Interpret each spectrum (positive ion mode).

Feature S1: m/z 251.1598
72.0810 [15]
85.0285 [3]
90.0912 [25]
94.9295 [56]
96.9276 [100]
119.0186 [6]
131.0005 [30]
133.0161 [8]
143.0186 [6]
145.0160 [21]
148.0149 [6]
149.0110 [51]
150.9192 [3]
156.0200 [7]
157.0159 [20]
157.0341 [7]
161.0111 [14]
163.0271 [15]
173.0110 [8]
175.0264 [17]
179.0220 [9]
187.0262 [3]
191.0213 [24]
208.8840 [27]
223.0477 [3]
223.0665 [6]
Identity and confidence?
Ion formula C10H23N2O5+; adduct and structure open. This scan alone may not settle the call. Much of the strong signal is not assigned to this ion. It comes off at 15 s.

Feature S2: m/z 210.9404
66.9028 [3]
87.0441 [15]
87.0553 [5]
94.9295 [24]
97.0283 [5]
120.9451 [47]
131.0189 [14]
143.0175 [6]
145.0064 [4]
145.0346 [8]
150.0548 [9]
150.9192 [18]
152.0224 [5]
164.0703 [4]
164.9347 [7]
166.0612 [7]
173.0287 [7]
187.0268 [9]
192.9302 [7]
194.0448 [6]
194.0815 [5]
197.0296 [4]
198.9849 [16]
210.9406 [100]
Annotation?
Likely inorganic or metal-containing ion. This scan alone may not settle the call. It comes off at 16 s.

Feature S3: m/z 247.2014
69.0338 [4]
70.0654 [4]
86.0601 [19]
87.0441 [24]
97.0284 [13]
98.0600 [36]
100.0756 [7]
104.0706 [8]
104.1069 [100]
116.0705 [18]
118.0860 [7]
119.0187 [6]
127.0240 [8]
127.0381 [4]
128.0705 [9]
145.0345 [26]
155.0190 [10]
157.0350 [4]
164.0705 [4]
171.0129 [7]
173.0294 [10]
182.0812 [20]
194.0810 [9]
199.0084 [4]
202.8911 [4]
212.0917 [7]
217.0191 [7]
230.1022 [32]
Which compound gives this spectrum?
Tentative composition C12H27N2O3+. It comes off at 17 s.
Peak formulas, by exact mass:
m/z 69.0338 C4H5O+
m/z 86.0601 C4H8NO+
m/z 87.0441 C4H7O2+
m/z 97.0284 C5H5O2+
m/z 98.0600 C5H8NO+
m/z 100.0756 C5H10NO+
m/z 104.0706 C4H10NO2+
m/z 104.1069 C5H14NO+
m/z 116.0705 C5H10NO2+
m/z 118.0860 C5H12NO2+
m/z 128.0705 C6H10NO2+

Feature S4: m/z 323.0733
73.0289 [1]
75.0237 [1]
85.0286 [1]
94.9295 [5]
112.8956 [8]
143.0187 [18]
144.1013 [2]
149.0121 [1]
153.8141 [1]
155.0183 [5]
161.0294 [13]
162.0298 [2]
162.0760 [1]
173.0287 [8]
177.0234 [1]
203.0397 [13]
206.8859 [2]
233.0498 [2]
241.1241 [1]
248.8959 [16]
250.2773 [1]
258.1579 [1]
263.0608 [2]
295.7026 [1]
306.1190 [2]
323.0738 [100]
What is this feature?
Low-mass fragments fit 162.0760 C6H12NO4+, 85.0286 C4H5O2+, 73.0289 C3H5O2+. Formula: undetermined. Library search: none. It comes off at 18 s.

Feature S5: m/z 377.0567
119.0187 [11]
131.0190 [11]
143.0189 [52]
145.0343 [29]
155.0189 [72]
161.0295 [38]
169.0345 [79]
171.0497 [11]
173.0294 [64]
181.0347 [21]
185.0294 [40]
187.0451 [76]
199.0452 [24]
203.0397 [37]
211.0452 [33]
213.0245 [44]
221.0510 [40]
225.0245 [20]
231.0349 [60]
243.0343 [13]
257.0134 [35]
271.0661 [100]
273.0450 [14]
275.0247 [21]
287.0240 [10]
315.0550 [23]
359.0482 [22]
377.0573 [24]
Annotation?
Candidate ion formulas, none certain: C11H13N4O11+ (88% of fragment height). The first would be C11H12N4O11 as [M+H]+. Assuming C11H13N4O11+: fragment formulas: 275.0247 C7H7N4O8+, 271.0661 C9H11N4O6+, 257.0134 C6H9O11+, 221.0510 C5H9N4O6+. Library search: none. It comes off at 20 s.

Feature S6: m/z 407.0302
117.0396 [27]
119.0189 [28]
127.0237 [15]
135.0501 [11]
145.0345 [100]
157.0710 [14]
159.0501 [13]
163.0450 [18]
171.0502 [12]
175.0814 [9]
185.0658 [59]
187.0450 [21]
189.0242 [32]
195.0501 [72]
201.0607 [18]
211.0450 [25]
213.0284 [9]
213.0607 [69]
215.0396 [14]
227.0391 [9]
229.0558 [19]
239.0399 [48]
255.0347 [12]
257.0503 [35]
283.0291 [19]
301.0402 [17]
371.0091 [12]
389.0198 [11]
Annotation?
Mass differences fit H2O to 389.0198, 2 H2O to 371.0091. Formula: undetermined. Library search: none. It comes off at 21 s.

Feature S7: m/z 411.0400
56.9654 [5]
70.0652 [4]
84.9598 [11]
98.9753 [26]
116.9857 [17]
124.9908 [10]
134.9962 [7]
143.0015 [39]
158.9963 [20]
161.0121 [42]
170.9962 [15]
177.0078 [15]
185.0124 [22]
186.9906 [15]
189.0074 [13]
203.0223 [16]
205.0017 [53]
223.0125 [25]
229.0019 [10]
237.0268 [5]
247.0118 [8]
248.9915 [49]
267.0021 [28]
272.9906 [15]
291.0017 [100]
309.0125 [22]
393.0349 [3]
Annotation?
Likely metal adduct ion. It comes off at 24 s.

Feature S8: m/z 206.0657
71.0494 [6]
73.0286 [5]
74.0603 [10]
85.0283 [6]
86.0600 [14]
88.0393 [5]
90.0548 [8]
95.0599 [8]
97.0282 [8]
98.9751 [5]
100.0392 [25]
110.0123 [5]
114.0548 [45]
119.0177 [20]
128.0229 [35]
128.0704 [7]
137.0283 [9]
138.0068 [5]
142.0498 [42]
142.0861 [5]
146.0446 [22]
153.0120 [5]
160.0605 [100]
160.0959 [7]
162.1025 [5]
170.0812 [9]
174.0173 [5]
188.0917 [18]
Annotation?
Tentative composition C7H12NO6+. The call may need more than this one scan. It comes off at 25 s.
Peak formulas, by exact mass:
m/z 71.0494 C4H7O+
m/z 73.0286 C3H5O2+
m/z 74.0603 C3H8NO+
m/z 85.0283 C4H5O2+
m/z 86.0600 C4H8NO+
m/z 88.0393 C3H6NO2+
m/z 90.0548 C3H8NO2+
m/z 97.0282 C5H5O2+
m/z 100.0392 C4H6NO2+
m/z 114.0548 C5H8NO2+ (C2H4O4 lost)
m/z 128.0704 C6H10NO2+ (CH2O4 lost)
m/z 142.0498 C6H8NO3+ (CH2O2 + H2O lost)
m/z 146.0446 C5H8NO4+ (C2H4O2 lost)
m/z 160.0605 C6H10NO4+ (CH2O2 lost)

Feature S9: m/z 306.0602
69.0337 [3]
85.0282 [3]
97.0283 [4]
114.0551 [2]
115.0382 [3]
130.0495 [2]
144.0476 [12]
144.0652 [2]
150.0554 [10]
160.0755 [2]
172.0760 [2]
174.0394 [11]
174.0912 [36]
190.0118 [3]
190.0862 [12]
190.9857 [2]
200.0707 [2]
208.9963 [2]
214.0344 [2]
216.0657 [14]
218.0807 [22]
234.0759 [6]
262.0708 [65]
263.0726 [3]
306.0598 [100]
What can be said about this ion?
Mass differences fit CO2 to 262.0708. Candidate ion formulas, none certain: C14H12NO7+ (82% of fragment height). The first would be C14H11NO7 as [M+H]+. Assuming C14H12NO7+: assigned ions: 262.0708 C13H12NO5+, 234.0759 C12H12NO4+, 218.0807 C12H12NO3+, 216.0657 C12H10NO3+, 190.0862 C11H12NO2+, 174.0912 C11H12NO+, 174.0394 C6H8NO5+, 150.0554 C8H8NO2+, 115.0382 C5H7O3+, 97.0283 C5H5O2+, 85.0282 C4H5O2+. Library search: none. It comes off at 26 s.

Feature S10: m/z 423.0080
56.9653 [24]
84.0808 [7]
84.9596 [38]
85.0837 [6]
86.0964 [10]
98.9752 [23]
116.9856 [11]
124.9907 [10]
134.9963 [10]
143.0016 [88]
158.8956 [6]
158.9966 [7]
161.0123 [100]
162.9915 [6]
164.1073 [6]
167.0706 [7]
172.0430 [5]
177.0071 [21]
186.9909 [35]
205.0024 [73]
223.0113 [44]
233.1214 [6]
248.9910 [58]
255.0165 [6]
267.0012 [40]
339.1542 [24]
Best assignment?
Likely metal adduct ion. It comes off at 26 s.

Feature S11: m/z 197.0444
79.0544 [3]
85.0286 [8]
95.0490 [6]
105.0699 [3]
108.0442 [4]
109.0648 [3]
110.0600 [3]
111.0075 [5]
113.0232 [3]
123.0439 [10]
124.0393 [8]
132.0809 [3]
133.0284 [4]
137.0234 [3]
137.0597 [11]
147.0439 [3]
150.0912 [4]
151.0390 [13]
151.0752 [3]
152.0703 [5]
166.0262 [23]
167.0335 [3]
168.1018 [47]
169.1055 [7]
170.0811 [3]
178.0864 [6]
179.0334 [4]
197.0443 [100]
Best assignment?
Tentative composition C9H9O5+. It comes off at 30 s.
Peak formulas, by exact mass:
m/z 79.0544 C6H7+
m/z 85.0286 C4H5O2+
m/z 95.0490 C6H7O+
m/z 109.0648 C7H9O+ (C2O4 lost)
m/z 111.0075 C5H3O3+ (C4H6O2 lost)
m/z 113.0232 C5H5O3+ (C4H4O2 lost)
m/z 123.0439 C7H7O2+ (C2H2O3 lost)
m/z 133.0284 C8H5O2+ (CH2O2 + H2O lost)
m/z 137.0234 C7H5O3+ (C2H4O2 lost)
m/z 151.0390 C8H7O3+ (CH2O2 lost)
m/z 166.0262 C8H6O4+•
m/z 167.0335 C8H7O4+ (CH2O lost)
m/z 179.0334 C9H7O4+ (H2O lost)
m/z 197.0443 C9H9O5+ precursor
Possible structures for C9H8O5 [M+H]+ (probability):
3,4-methylenedioxymandelic acid, O=C(O)C(O)c1ccc2c(c1)OCO2: 7%
Flavipin, Cc1c(O)c(O)c(O)c(C=O)c1C=O: 3%
something else: 90%

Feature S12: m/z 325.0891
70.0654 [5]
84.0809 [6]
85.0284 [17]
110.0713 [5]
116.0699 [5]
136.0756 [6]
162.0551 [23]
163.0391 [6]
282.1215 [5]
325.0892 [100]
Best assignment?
Low-mass fragments fit 136.0756 C8H10NO+, 110.0713 C5H8N3+, 85.0284 C4H5O2+, 84.0809 C5H10N+, 70.0654 C4H8N+. Possible markers: 136.0756 (tyrosine immonium), 110.0713 (histidine immonium), 84.0809 (lysine or pipecolate immonium). Candidate ion formulas, none certain: C11H13N6O6+ (82% of fragment height). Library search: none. It comes off at 31 s.

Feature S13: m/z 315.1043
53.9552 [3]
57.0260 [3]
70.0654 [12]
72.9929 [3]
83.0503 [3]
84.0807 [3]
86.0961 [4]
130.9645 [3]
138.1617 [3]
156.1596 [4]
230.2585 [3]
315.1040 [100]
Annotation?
Low-mass fragments fit 86.0961 C5H12N+, 84.0807 C5H10N+, 70.0654 C4H8N+. Possible markers: 86.0961 (leucine or isoleucine immonium), 84.0807 (lysine or pipecolate immonium), 70.0654 (proline immonium). Formula: undetermined. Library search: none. It comes off at 35 s.

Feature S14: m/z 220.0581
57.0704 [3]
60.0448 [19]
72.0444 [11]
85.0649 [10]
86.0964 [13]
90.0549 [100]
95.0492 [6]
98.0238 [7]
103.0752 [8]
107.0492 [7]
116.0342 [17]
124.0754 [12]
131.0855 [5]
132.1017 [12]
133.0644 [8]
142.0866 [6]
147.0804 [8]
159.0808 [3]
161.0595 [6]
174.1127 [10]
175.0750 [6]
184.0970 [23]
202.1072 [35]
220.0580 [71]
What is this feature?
Low-mass fragments fit 124.0754 C7H10NO+, 116.0342 C4H6NO3+, 107.0492 C7H7O+, 98.0238 C4H4NO2+, 95.0492 C6H7O+, 90.0549 C3H8NO2+, 85.0649 C5H9O+, 72.0444 C3H6NO+, 60.0448 C2H6NO+. Formula: undetermined. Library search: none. It comes off at 36 s.

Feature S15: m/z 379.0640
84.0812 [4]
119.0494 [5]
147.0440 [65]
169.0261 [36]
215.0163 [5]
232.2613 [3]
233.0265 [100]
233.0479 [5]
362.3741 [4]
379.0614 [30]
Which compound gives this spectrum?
[M+Na]+ of C15H16O10; best candidate, uncertain: Coumaroyl + C6H9O8, O=C(C=Cc1ccc(O)cc1)OC(C(=O)O)C(O)C(O)C(O)C(=O)O. It comes off at 45 s.
Peak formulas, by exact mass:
m/z 119.0494 C8H7O+
m/z 147.0440 C9H7O2+
m/z 169.0261 C9H6NaO2+
m/z 215.0163 C6H8NaO7+
m/z 233.0265 C6H10NaO8+
m/z 379.0614 C15H16NaO10+ precursor
Possible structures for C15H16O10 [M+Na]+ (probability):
Coumaroyl + C6H9O8, O=C(C=Cc1ccc(O)cc1)OC(C(=O)O)C(O)C(O)C(O)C(=O)O: 66%
something else: 34%

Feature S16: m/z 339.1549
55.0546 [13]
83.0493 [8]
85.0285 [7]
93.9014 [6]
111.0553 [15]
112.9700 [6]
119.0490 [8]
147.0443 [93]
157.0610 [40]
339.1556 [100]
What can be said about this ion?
Candidate ion formulas, none certain: C16H23N2O6+ (86% of fragment height). The first would be C16H22N2O6 as [M+H]+. Assuming C16H23N2O6+: fragment formulas: 157.0610 C6H9N2O3+, 147.0443 C9H7O2+, 119.0490 C8H7O+, 111.0553 C5H7N2O+, 85.0285 C4H5O2+, 83.0493 C5H7O+, 55.0546 C4H7+. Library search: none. It comes off at 68 s.

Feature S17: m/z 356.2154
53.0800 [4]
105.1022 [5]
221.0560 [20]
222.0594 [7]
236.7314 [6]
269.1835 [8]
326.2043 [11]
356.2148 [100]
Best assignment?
Mass differences fit CH2O to 326.2043. Low-mass fragments fit 105.1022 C4H13N2O+. Formula: undetermined. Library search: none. It comes off at 69 s.

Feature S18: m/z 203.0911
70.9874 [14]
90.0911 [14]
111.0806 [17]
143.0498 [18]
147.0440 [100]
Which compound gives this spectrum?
Tentative composition C9H15O5+. This ion alone may not settle the call. It comes off at 77 s.

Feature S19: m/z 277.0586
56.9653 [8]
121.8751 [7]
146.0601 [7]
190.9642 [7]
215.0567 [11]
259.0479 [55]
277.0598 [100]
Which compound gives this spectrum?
Mass differences fit H2O to 259.0479. Candidate ion formulas, none certain: C9H14N2O6P+ (47% of fragment height). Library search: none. It comes off at 84 s.

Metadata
Source given for the study: C57BL/6N
MS platform: Q Exactive
Material: rodent bedding
Time: necropsy
Extract: methanol-water (1:1)
Method: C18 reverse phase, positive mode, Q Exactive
Latitude and longitude as deposited: 42.06 N, 87.67 W
Data set: ONR Primary - Stool
